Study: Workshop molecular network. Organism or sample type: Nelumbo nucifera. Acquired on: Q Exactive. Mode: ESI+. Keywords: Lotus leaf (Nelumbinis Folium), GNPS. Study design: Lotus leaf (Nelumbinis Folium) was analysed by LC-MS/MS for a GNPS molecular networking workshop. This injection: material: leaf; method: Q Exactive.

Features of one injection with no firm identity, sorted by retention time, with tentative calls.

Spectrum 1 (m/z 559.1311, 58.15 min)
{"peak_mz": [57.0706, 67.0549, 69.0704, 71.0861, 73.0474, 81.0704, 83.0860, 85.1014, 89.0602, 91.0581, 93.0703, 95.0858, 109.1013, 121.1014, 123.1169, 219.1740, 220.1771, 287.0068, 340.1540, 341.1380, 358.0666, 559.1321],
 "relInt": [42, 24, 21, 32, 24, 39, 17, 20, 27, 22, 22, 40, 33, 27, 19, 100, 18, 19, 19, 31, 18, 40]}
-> Fragments with one fitting formula: 123.1169 C9H15+, 121.1014 C9H13+, 109.1013 C8H13+, 95.0858 C7H11+, 93.0703 C7H9+, 89.0602 C4H9O2+, 85.1014 C6H13+, 83.0860 C6H11+, 81.0704 C6H9+, 71.0861 C5H11+, 69.0704 C5H9+. Often a marker: 89.0602 (polyethylene glycol unit); isomers are possible.

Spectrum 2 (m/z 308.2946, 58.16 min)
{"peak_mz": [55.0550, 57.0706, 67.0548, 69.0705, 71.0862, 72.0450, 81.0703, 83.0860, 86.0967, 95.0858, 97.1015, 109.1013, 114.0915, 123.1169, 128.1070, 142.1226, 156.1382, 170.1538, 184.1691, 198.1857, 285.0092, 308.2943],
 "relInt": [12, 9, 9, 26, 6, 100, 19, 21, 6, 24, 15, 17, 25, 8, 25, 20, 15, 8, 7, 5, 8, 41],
 "assignment": ["C4H7+", "C4H9+", "C5H7+", "C5H9+", "C5H11+", "C3H6NO+", "C6H9+", "C6H11+", "C5H12N+", "C7H11+", "C7H13+", "C8H13+", "C6H12NO+", "C9H15+", "C7H14NO+", "C8H16NO+", "C9H18NO+", "C10H20NO+", "C11H22NO+", "C12H24NO+", "", "C20H38NO+ precursor"]}
-> Tentatively the lipid FA 18:2 amide of dimethylamine (C20H37NO, [M+H]+).

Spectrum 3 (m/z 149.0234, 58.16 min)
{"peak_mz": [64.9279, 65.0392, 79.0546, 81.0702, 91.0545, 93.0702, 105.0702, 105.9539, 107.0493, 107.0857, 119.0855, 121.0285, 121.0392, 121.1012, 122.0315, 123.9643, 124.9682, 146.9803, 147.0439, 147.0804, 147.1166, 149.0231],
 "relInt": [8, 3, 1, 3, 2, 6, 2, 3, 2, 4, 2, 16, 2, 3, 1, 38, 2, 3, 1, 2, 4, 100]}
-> Ion formula probably C8H5O3+.

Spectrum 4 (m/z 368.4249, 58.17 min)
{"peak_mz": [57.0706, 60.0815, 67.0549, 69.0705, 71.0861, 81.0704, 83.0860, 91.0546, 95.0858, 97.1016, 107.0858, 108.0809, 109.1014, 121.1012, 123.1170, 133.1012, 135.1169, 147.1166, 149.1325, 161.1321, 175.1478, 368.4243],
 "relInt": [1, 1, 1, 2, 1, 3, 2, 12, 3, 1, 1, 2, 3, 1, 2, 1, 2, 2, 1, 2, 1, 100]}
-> Ion formula probably C25H54N+.

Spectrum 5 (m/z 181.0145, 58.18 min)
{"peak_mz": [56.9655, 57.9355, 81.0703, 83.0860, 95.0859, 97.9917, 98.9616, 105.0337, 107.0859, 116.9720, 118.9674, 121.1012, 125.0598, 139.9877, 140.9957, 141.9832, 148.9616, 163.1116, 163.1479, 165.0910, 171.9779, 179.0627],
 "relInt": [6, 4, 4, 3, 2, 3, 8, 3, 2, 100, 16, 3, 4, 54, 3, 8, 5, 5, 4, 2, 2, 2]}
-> Likely inorganic or metal-containing ion.

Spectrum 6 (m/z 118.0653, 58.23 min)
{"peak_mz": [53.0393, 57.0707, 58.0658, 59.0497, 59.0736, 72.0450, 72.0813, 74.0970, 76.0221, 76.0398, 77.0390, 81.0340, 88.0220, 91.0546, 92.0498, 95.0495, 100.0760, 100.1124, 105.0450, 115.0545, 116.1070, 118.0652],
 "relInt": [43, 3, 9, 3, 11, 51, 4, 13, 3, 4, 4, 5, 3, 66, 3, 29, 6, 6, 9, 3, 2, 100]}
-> Ion formula C8H8N+; adduct and structure open.

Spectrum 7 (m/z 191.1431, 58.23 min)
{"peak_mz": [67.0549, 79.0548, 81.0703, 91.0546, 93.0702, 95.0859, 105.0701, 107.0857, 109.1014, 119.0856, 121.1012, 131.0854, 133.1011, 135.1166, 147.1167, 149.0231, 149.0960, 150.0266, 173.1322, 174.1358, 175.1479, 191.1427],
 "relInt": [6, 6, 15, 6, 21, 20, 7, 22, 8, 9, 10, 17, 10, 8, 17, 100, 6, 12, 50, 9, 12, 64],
 "assignment": ["C5H7+", "C6H7+", "C6H9+", "C7H7+", "C7H9+ (C6H10O lost)", "C7H11+ (C6H8O lost)", "C8H9+ (C5H10O lost)", "C8H11+ (C5H8O lost)", "C8H13+ (C5H6O lost)", "C9H11+ (C4H8O lost)", "C9H13+ (C4H6O lost)", "C10H11+ (C3H8O lost)", "C10H13+ (C3H6O lost)", "C10H15+ (C3H4O lost)", "C11H15+ (C2H4O lost)", "", "C10H13O+ (C3H6 lost)", "", "C13H17+ (H2O lost)", "", "", "C13H19O+ precursor"]}
-> Ion formula C13H19O+; adduct and structure open.

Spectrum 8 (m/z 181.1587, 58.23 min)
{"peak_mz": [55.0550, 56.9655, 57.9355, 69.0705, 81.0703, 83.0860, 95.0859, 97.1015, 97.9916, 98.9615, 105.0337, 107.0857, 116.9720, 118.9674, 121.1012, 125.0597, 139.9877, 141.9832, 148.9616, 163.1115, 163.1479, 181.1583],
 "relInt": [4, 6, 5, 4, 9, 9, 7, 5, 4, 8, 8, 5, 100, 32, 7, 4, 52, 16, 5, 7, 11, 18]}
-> Ion formula C12H21O+; adduct and structure open. This ion alone may not settle the call. Much of the strong signal is not assigned to this ion.

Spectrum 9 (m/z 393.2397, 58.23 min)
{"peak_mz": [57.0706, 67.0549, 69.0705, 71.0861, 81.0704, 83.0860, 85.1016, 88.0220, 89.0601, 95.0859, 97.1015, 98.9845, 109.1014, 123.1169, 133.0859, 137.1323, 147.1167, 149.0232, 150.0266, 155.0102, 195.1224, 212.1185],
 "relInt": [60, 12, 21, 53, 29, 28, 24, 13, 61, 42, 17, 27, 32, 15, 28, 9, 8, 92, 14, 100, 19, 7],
 "assignment": ["C4H9+", "C5H7+", "C5H9+", "C5H11+", "C6H9+", "C6H11+", "C6H13+", "", "C4H9O2+", "C7H11+", "C7H13+", "H4O4P+", "C8H13+", "C9H15+", "C6H13O3+", "C10H17+", "C11H15+", "C8H5O3+", "", "C3H8O5P+", "", ""]}
-> Ion formula probably C19H38O6P+. The call may need more than this one scan.
Candidates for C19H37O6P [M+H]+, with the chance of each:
CPA(16:0/0:0), CCCCCCCCCCCCCCCC(=O)OCC1COP(=O)(O)O1 (0.34)
something else (0.66)

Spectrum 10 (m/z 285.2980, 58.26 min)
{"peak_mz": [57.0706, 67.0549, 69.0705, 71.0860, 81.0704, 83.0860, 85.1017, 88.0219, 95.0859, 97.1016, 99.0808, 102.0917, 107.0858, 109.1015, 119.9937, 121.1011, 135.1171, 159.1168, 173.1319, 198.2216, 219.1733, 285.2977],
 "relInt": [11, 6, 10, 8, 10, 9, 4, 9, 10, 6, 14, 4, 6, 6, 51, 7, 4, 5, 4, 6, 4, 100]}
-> Fragments with one fitting formula: 85.1017 C6H13+, 83.0860 C6H11+, 81.0704 C6H9+, 71.0860 C5H11+.

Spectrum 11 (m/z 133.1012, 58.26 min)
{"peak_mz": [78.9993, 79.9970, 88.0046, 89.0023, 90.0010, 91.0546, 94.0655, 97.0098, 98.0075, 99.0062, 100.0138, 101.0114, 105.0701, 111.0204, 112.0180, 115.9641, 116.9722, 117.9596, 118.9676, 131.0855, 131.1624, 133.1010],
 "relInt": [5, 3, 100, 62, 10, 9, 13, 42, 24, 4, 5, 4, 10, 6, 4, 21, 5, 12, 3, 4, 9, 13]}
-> Ion formula probably C10H13+. Possibly formed in the source. Much of the strong signal is not assigned to this ion.

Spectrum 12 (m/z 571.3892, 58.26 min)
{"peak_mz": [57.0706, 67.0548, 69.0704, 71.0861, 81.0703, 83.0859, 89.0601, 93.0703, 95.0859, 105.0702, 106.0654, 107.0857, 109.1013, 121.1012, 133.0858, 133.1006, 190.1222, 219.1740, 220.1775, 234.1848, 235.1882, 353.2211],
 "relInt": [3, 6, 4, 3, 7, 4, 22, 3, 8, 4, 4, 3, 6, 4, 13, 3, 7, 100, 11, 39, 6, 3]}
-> Fragments with one fitting formula: 133.0858 C6H13O3+, 109.1013 C8H13+, 95.0859 C7H11+, 89.0601 C4H9O2+, 81.0703 C6H9+. Often a marker: 89.0601 (polyethylene glycol unit); isomers are possible.

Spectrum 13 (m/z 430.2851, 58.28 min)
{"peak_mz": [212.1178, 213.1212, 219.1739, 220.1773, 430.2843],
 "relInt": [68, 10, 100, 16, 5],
 "assignment": ["C13H14N3+", "", "C15H23O+", "", "C28H36N3O+ precursor"]}
-> Ion formula probably C28H36N3O+.
Candidates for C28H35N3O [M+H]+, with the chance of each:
CC(C)(C)c1cc(CNC(=Nc2ccccc2)Nc2ccccc2)cc(C(C)(C)C)c1O (in silico) (0.13)
something else (0.87)

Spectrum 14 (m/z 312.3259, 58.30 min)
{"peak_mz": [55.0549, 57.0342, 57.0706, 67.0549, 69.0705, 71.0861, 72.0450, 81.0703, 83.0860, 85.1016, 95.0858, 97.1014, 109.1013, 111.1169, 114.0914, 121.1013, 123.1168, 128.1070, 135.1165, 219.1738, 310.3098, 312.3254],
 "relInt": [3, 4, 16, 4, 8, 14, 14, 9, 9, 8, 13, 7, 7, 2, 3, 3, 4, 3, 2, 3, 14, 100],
 "assignment": ["C4H7+", "C3H5O+", "C4H9+", "C5H7+", "C5H9+", "C5H11+", "C3H6NO+", "C6H9+", "C6H11+", "C6H13+", "C7H11+", "C7H13+", "C8H13+", "C8H15+", "C6H12NO+", "C9H13+", "C9H15+", "C7H14NO+", "C10H15+", "", "", "C20H42NO+ precursor"]}
-> Ion C20H42NO+, likely [M+H]+ of C20H41NO; structure open.

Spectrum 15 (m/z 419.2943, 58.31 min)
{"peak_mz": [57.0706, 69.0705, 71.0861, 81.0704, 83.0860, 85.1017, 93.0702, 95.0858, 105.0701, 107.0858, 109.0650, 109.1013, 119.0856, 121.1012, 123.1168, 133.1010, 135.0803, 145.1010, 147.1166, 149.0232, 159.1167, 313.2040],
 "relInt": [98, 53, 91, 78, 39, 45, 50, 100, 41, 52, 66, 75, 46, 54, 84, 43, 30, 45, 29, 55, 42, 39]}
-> Fragments with one fitting formula: 159.1167 C12H15+, 149.0232 C8H5O3+, 147.1166 C11H15+, 145.1010 C11H13+, 135.0803 C9H11O+, 133.1010 C10H13+, 123.1168 C9H15+, 121.1012 C9H13+, 119.0856 C9H11+, 109.1013 C8H13+, 109.0650 C7H9O+, 107.0858 C8H11+, 105.0701 C8H9+, 95.0858 C7H11+, 93.0702 C7H9+, 85.1017 C6H13+, 83.0860 C6H11+, 81.0704 C6H9+. Often a marker: 149.0232 (phthalate); isomers are possible.
